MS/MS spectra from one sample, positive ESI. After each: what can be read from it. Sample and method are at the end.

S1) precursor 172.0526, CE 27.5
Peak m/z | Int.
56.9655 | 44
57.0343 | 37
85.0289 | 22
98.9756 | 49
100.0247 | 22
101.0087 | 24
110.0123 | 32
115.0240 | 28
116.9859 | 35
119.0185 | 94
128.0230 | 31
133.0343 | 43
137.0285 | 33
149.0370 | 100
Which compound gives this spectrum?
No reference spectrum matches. No formula scored well. By mass alone: 57.0343 C3H5O+.

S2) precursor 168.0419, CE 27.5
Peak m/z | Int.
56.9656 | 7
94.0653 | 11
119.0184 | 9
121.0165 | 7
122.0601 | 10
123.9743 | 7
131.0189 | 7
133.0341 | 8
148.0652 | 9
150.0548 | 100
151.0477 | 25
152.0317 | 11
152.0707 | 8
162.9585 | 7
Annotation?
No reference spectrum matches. No formula scored well.

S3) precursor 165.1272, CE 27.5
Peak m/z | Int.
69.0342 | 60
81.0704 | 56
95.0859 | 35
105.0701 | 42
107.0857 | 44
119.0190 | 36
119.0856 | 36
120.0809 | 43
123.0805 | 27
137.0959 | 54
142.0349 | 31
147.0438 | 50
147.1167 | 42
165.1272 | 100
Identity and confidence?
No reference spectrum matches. Ranked ion formulas (unconfirmed): C11H17O+ (75% of fragment height). Assuming C11H17O+: main product ions: 147.1167 C11H15+, 137.0959 C9H13O+, 123.0805 C8H11O+, 119.0856 C9H11+, 107.0857 C8H11+, 105.0701 C8H9+, 95.0859 C7H11+, 81.0704 C6H9+, 69.0342 C4H5O+. Neutral losses: H2O to 147.1167, C2H4 to 137.0959, C3H6 to 123.0805, C2H6O to 119.0856.

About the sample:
Species named by the depositors: Coriandrum sativum
Acquired on: Q Exactive
Study: Reference metabolome of Coriandrum sativum, several tissues, redundant spectra removed
